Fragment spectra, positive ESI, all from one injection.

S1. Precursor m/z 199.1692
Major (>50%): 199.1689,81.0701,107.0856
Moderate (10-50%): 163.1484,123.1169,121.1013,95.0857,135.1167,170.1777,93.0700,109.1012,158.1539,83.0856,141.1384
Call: Likely formula C12H22O2 ([M+H]+, ion C12H23O2+). (p = 0.81). RT = 8.9 min.
Peaks: 81.0701: C6H9+; 83.0856: C6H11+; 93.0700: C7H9+; 95.0857: C7H11+; 107.0856: C8H11+ (loss of C4H12O2); 109.1012: C8H13+ (loss of C4H10O2); 121.1013: C9H13+ (loss of C3H10O2); 123.1169: C9H15+ (loss of C3H8O2); 135.1167: C10H15+ (loss of C2H8O2); 163.1484: C12H19+ (loss of 2 H2O); 199.1689: C12H23O2+ precursor

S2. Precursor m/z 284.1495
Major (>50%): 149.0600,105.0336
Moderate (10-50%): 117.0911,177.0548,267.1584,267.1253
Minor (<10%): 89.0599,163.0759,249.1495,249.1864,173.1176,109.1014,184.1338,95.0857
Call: Tentatively 2-(2-ethoxyethoxy)ethyl 2-oxo-2-phenylacetate, CCOCCOCCOC(=O)C(=O)c1ccccc1 (C14H18O5, [M+NH4]+). (p = 0.55). RT = 8.9 min.
Peaks: 89.0599: C4H9O2+; 95.0857: C7H11+; 105.0336: C7H5O+; 109.1014: C8H13+; 117.0911: C6H13O2+; 149.0600: C9H9O2+; 163.0759: C10H11O2+; 173.1176: C9H17O3+; 184.1338: C10H18NO2+
Structure candidates for C14H18O5 [M+NH4]+, most likely first: 2-(2-ethoxyethoxy)ethyl 2-oxo-2-phenylacetate, CCOCCOCCOC(=O)C(=O)c1ccccc1 0.55; not listed 0.45

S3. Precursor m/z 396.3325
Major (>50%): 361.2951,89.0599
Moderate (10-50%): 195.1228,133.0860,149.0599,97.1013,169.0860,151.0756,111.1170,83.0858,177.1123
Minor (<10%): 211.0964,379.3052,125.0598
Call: Likely formula C20H42O6 ([M+NH4]+, ion C20H46NO6+). (p = 0.97). RT = 8.9 min.
Peaks: 83.0858: C6H11+; 89.0599: C4H9O2+; 97.1013: C7H13+; 111.1170: C8H15+; 125.0598: C7H9O2+; 133.0860: C6H13O3+; 151.0756: C9H11O2+; 169.0860: C9H13O3+; 177.1123: C8H17O4+; 195.1228: C8H19O5+; 361.2951: C20H41O5+ (loss of H2O + NH3); 379.3052: C20H43O6+ (loss of NH3)
Structure candidates for C20H42O6 [M+NH4]+, most likely first: CCCCCCCCCCC(O)COCCOCCOCCOCCO 0.23; OCCCCCCCCCCCCOCCOCCOCCOCCO 0.06; not listed 0.71

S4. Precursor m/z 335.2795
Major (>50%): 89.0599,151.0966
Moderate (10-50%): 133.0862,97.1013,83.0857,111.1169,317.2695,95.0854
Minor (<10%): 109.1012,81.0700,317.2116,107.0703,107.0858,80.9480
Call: Likely formula C18H38O5 ([M+H]+, ion C18H39O5+). (p = 0.99). RT = 8.9 min.
Peaks: 81.0700: C6H9+; 83.0857: C6H11+; 95.0854: C7H11+; 97.1013: C7H13+; 107.0703: C4H11O3+; 107.0858: C8H11+; 109.1012: C8H13+; 111.1169: C8H15+; 151.0966: C6H15O4+; 317.2695: C18H37O4+ (loss of H2O)
Structure candidates for C18H38O5 [M+H]+, most likely first: 1-[2-[2-(2-hydroxyethoxy)ethoxy]ethoxy]dodecan-2-ol, CCCCCCCCCCC(O)COCCOCCOCCO 0.10; not listed 0.90

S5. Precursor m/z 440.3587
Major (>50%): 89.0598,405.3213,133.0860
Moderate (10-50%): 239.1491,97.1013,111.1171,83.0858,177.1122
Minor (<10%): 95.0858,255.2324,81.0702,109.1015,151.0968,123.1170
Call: Likely formula C22H46O7 ([M+NH4]+, ion C22H50NO7+). (p = 1.00). RT = 9.0 min.
Peaks: 81.0702: C6H9+; 83.0858: C6H11+; 89.0598: C4H9O2+; 95.0858: C7H11+; 97.1013: C7H13+; 109.1015: C8H13+; 111.1171: C8H15+; 133.0860: C6H13O3+; 151.0968: C6H15O4+; 177.1122: C8H17O4+; 239.1491: C10H23O6+; 405.3213: C22H45O6+ (loss of H2O + NH3)
Structure candidates for C22H46O7 [M+NH4]+, most likely first: CCCCCCCCCCC(O)COCCOCCOCCOCCOCCO 0.30; OCCCCCCCCCCCCOCCOCCOCCOCCOCCO 0.09; not listed 0.61

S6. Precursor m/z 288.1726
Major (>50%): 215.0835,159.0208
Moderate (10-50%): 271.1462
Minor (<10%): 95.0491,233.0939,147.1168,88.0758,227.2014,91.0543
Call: Precursor loses NH3 to 271.1462. Ranked ion formulas (unconfirmed): C14H27NO3P+ (95% of fragment height); C15H27ClNO2+ (95% of fragment height); C19H23NNa+ (83% of fragment height). If right, neutral C14H26NO3P, [M+H]+. Assuming C14H27NO3P+: assigned ions: 271.1462 C14H24O3P+, 215.0835 C10H16O3P+, 159.0208 C6H8O3P+. RT = 9.2 min

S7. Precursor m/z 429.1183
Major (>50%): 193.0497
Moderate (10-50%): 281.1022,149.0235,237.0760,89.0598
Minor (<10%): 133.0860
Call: Best ion formula, uncertain: C22H21O9+. (p = 0.82). RT = 9.2 min.
Peaks: 89.0598: C4H9O2+; 133.0860: C6H13O3+; 149.0235: C8H5O3+; 193.0497: C10H9O4+; 237.0760: C12H13O5+; 281.1022: C14H17O6+

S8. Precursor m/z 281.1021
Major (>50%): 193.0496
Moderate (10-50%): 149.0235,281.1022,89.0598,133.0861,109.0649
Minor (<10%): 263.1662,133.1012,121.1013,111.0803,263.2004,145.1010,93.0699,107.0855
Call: Ranked ion formulas (unconfirmed): C14H17O6+ (84% of fragment height). If right, neutral C14H16O6, [M+H]+. Assuming C14H17O6+: main product ions: 193.0496 C10H9O4+, 149.0235 C8H5O3+, 145.1010 C11H13+, 133.1012 C10H13+, 133.0861 C6H13O3+, 121.1013 C9H13+, 111.0803 C7H11O+, 109.0649 C7H9O+, 107.0855 C8H11+, 93.0699 C7H9+, 89.0598 C4H9O2+. RT = 9.3 min

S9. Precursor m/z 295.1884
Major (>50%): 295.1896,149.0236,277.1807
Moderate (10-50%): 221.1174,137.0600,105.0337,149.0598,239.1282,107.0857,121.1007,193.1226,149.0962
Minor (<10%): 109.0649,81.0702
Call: Low-mass fragments fit 81.0702 C6H9+. RT = 9.3 min

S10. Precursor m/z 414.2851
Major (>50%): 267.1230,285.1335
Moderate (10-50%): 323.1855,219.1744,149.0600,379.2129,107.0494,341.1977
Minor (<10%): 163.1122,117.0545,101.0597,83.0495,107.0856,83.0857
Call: The ion is C22H40NO6+. Much of the strong signal is not assigned to this ion. RT = 9.4 min

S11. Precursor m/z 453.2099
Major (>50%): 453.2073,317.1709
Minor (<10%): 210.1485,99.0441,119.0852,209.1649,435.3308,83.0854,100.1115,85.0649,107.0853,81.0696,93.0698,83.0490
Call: The ion is C21H34NaO9+. This ion alone may not settle the call. RT = 9.5 min

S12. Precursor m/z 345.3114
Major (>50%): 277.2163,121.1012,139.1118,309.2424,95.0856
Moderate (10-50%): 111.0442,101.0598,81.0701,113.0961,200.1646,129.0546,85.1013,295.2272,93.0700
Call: Low-mass fragments fit 139.1118 C9H15O+, 129.0546 C6H9O3+, 121.1012 C9H13+, 113.0961 C7H13O+, 111.0442 C6H7O2+, 101.0598 C5H9O2+, 95.0856 C7H11+, 93.0700 C7H9+, 85.1013 C6H13+, 81.0701 C6H9+. RT = 9.6 min

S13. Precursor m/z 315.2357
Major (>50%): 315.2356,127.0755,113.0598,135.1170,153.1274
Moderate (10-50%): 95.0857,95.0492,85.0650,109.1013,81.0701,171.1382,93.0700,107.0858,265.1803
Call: Ranked ion formulas (unconfirmed): C18H35O2S+ (92% of fragment height). Assuming C18H35O2S+: fragment formulas: 171.1382 C10H19O2+, 153.1274 C10H17O+, 135.1170 C10H15+, 127.0755 C7H11O2+, 113.0598 C6H9O2+, 109.1013 C8H13+, 107.0858 C8H11+, 95.0857 C7H11+, 95.0492 C6H7O+, 93.0700 C7H9+, 85.0650 C5H9O+, 81.0701 C6H9+. RT = 9.9 min

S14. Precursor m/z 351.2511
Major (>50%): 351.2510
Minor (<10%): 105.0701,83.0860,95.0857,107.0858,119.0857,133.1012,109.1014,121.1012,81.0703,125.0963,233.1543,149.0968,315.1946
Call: Tentatively the lipid FA 18:1;O2 methyl ester (C19H36O4, [M+Na]+). This ion alone may not settle the call. (p = 0.56). RT = 9.9 min.
Peaks: 81.0703: C6H9+; 83.0860: C6H11+; 95.0857: C7H11+; 105.0701: C8H9+; 107.0858: C8H11+; 109.1014: C8H13+; 119.0857: C9H11+; 121.1012: C9H13+; 125.0963: C8H13O+; 133.1012: C10H13+; 149.0968: C10H13O+; 351.2510: C19H36NaO4+ precursor

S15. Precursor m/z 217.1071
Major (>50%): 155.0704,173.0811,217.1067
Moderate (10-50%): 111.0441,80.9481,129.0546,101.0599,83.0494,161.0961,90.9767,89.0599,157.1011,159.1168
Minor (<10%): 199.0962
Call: Likely formula C10H16O5 ([M+H]+, ion C10H17O5+). (p = 0.76). RT = 10.2 min.
Peaks: 83.0494: C5H7O+; 89.0599: C4H9O2+; 101.0599: C5H9O2+; 111.0441: C6H7O2+; 129.0546: C6H9O3+ (loss of C4H8O2); 155.0704: C8H11O3+ (loss of C2H6O2); 173.0811: C8H13O4+ (loss of C2H4O); 199.0962: C10H15O4+ (loss of H2O); 217.1067: C10H17O5+ precursor
Structure candidates, most likely first: Lactone G (AA-DEG), O=C1CCCCC(=O)OCCOCCO1 as [M+H]+ 0.29; bis(2-hydroxyethyl) hexanedioate, O=C(CCCCC(=O)OCCO)OCCO as [M+H-H2O]+ 0.05; not listed 0.66

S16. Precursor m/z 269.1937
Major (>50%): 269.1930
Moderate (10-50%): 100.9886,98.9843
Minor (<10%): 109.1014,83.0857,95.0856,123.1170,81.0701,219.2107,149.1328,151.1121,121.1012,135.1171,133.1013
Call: Low-mass fragments fit 151.1121 C10H15O+, 149.1328 C11H17+, 135.1171 C10H15+, 123.1170 C9H15+, 121.1012 C9H13+, 109.1014 C8H13+, 95.0856 C7H11+, 83.0857 C6H11+, 81.0701 C6H9+. RT = 10.3 min

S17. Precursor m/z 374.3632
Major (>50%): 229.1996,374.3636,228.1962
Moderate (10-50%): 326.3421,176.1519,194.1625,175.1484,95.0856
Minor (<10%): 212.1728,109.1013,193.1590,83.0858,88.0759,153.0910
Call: Best ion formula, uncertain: C22H48NO3+. This ion alone may not settle the call. Much of the strong signal is not assigned to this ion. RT = 10.3 min

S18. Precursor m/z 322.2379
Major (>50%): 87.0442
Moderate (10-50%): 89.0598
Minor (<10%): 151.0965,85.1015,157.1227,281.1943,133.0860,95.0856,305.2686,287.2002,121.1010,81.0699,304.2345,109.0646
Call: Likely formula C19H28O3 ([M+NH4]+, ion C19H32NO3+). (p = 0.74). RT = 10.5 min.
Peaks: 85.1015: C6H13+; 87.0442: C4H7O2+; 157.1227: C9H17O2+

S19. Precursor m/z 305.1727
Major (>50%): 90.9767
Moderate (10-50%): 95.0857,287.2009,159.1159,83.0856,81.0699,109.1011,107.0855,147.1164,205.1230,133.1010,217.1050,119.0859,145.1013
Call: Likely formula C16H26O4 ([M+Na]+, ion C16H26NaO4+). This ion alone may not settle the call. (p = 0.70). RT = 10.5 min.
Peaks: 81.0699: C6H9+; 83.0856: C6H11+; 95.0857: C7H11+; 107.0855: C8H11+; 109.1011: C8H13+; 119.0859: C9H11+; 133.1010: C10H13+; 145.1013: C11H13+; 147.1164: C11H15+; 205.1230: C13H17O2+

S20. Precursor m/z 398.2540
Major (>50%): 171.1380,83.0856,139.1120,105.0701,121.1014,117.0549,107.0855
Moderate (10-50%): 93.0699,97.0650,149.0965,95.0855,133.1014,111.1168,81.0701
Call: Best ion formula, uncertain: C21H36NO6+. (p = 0.83). RT = 10.5 min.
Peaks: 81.0701: C6H9+; 83.0856: C6H11+; 93.0699: C7H9+; 95.0855: C7H11+; 97.0650: C6H9O+; 105.0701: C8H9+; 107.0855: C8H11+; 111.1168: C8H15+; 117.0549: C5H9O3+; 121.1014: C9H13+; 133.1014: C10H13+; 139.1120: C9H15O+; 149.0965: C10H13O+; 171.1380: C10H19O2+
Structure candidates for C21H32O6 [M+NH4]+, most likely first: Rustmicin, C=C1C=C(C)C(CC)OC(=O)C(C)C(=O)C(O)(CO)CC(OC)=CC(C)C1 0.19; not listed 0.81

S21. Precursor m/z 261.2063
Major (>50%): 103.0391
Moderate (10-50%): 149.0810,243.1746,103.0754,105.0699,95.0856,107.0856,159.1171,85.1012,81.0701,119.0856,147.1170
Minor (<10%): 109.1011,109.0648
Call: Best ion formula, uncertain: C14H29O4+. (p = 0.81). RT = 10.6 min.
Peaks: 81.0701: C6H9+; 85.1012: C6H13+; 95.0856: C7H11+; 103.0391: C4H7O3+; 103.0754: C5H11O2+; 105.0699: C8H9+; 107.0856: C8H11+; 109.0648: C7H9O+; 109.1011: C8H13+; 119.0856: C9H11+; 147.1170: C11H15+; 149.0810: C6H13O4+; 159.1171: C12H15+
Structure candidates for C14H28O4 [M+H]+, most likely first: 3,11-dihydroxy-6,8-dimethyldodecanoic acid, CC(O)CCC(C)CC(C)CCC(O)CC(=O)O 0.04; Ipurolic acid, CCCC(O)CCCCCCCC(O)CC(=O)O 0.03; 2-ethoxy-4-octan-2-yloxybutanoic acid, CCCCCCC(C)OCCC(OCC)C(=O)O 0.03; not listed 0.90

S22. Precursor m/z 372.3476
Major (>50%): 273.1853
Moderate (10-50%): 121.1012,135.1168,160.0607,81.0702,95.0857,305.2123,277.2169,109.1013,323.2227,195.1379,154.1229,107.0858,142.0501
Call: The ion is C22H46NO3+. This scan alone may not settle the call. (p = 0.96). RT = 10.6 min.
Peaks: 81.0702: C6H9+; 95.0857: C7H11+; 107.0858: C8H11+; 109.1013: C8H13+; 121.1012: C9H13+; 135.1168: C10H15+; 154.1229: C9H16NO+; 195.1379: C12H19O2+

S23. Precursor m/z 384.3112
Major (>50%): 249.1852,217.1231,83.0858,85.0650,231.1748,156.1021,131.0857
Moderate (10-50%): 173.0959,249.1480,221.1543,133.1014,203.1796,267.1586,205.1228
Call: Best ion formula, uncertain: C22H42NO4+. This scan alone may not settle the call. (p = 0.71). RT = 10.6 min.
Peaks: 83.0858: C6H11+; 85.0650: C5H9O+; 131.0857: C10H11+; 133.1014: C10H13+; 156.1021: C8H14NO2+; 173.0959: C12H13O+; 203.1796: C15H23+; 205.1228: C13H17O2+

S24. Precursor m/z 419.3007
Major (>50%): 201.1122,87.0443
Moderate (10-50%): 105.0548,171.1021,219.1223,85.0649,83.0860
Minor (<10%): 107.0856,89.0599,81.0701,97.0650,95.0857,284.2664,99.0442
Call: Ranked ion formulas (unconfirmed): C22H43O7+ (89% of fragment height). If right, neutral C22H42O7, [M+H]+. Assuming C22H43O7+: main product ions: 219.1223 C10H19O5+, 201.1122 C10H17O4+, 171.1021 C9H15O3+, 107.0856 C8H11+, 105.0548 C4H9O3+, 99.0442 C5H7O2+, 97.0650 C6H9O+, 95.0857 C7H11+, 89.0599 C4H9O2+, 87.0443 C4H7O2+, 85.0649 C5H9O+, 83.0860 C6H11+, 81.0701 C6H9+. RT = 10.6 min

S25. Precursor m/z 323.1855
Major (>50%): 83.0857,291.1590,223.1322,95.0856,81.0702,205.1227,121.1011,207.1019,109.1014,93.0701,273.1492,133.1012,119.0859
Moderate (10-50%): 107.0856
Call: Likely formula C18H26O5 ([M+H]+, ion C18H27O5+). (p = 0.73). RT = 10.6 min.
Peaks: 81.0702: C6H9+; 83.0857: C6H11+; 93.0701: C7H9+; 95.0856: C7H11+; 107.0856: C8H11+; 109.1014: C8H13+; 119.0859: C9H11+; 121.1011: C9H13+; 133.1012: C10H13+; 205.1227: C13H17O2+; 207.1019: C12H15O3+; 223.1322: C13H19O3+; 273.1492: C17H21O3+ (loss of CH6O2); 291.1590: C17H23O4+ (loss of CH4O)

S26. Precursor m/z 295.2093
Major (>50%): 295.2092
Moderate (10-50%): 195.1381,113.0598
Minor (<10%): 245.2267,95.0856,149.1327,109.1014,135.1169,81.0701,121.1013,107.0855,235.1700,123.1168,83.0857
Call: Low-mass fragments fit 149.1327 C11H17+, 135.1169 C10H15+, 123.1168 C9H15+, 121.1013 C9H13+, 109.1014 C8H13+, 107.0855 C8H11+, 95.0856 C7H11+, 83.0857 C6H11+, 81.0701 C6H9+. RT = 10.7 min

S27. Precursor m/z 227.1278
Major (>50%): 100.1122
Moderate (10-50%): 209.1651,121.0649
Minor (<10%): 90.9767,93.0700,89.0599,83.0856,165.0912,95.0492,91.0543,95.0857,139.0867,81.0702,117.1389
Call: Best ion formula, uncertain: C12H19O4+. Much of the strong signal is not assigned to this ion. RT = 10.8 min

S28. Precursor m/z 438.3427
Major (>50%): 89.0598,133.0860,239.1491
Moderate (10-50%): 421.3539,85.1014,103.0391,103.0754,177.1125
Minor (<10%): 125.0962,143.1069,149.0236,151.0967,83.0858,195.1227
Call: Best ion formula, uncertain: C22H48NO7+. (p = 0.53). RT = 10.9 min.
Peaks: 83.0858: C6H11+; 85.1014: C6H13+; 89.0598: C4H9O2+; 103.0391: C4H7O3+; 103.0754: C5H11O2+; 125.0962: C8H13O+; 133.0860: C6H13O3+; 143.1069: C8H15O2+; 151.0967: C6H15O4+; 177.1125: C8H17O4+; 195.1227: C8H19O5+; 239.1491: C10H23O6+

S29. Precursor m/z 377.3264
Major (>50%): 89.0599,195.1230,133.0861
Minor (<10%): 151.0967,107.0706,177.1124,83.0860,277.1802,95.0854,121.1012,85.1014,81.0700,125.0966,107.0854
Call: [M+H]+ of C21H44O5; a weak lead is 2-[2-[2-(2-tridecoxyethoxy)ethoxy]ethoxy]ethanol, CCCCCCCCCCCCCOCCOCCOCCOCCO or something close to it. (p = 0.61). RT = 11.1 min.
Peaks: 83.0860: C6H11+; 107.0706: C4H11O3+; 151.0967: C6H15O4+; 195.1230: C8H19O5+
Structure candidates for C21H44O5 [M+H]+, most likely first: 2-[2-[2-(2-tridecoxyethoxy)ethoxy]ethoxy]ethanol, CCCCCCCCCCCCCOCCOCCOCCOCCO 0.61; not listed 0.39

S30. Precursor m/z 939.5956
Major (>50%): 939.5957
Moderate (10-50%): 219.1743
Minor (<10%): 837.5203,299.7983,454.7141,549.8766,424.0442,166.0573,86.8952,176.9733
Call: Best ion formula, uncertain: C56H84NaO10+. This ion alone may not settle the call. RT = 11.9 min

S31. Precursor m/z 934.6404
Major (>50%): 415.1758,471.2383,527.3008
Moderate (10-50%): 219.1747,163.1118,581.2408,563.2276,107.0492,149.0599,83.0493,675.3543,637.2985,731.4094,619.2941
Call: [M+NH4]+ of C56H84O10, probably CC(C)(C)c1cc(CCC(=O)OCC(CO)(COC(=O)CCc2cc(C(C)(C)C)c(O)c(C(C)(C)C)c2)COC(=O)CCc2cc(C(C)(C)C)c(O)c(C(C)(C)C)c2)cc(C(C)(C)C)c1O. (p = 0.74). RT = 11.9 min.
Peaks: 83.0493: C5H7O+; 107.0492: C7H7O+ hydroxybenzyl; 149.0599: C9H9O2+; 163.1118: C11H15O+; 219.1747: C15H23O+ (piece *Cc1cc(C(C)(C)C)c(O)c(C(C)(C)C)c1); 415.1758: C23H27O7+; 471.2383: C27H35O7+; 527.3008: C31H43O7+
Structure candidates for C56H84O10 [M+NH4]+, most likely first: CC(C)(C)c1cc(CCC(=O)OCC(CO)(COC(=O)CCc2cc(C(C)(C)C)c(O)c(C(C)(C)C)c2)COC(=O)CCc2cc(C(C)(C)C)c(O)c(C(C)(C)C)c2)cc(C(C)(C)C)c1O 0.74; not listed 0.26

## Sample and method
Mass spectrometer: Q Exactive
Run type: blank
Dataset: Moorea2021 Diel PearlJam Recharge
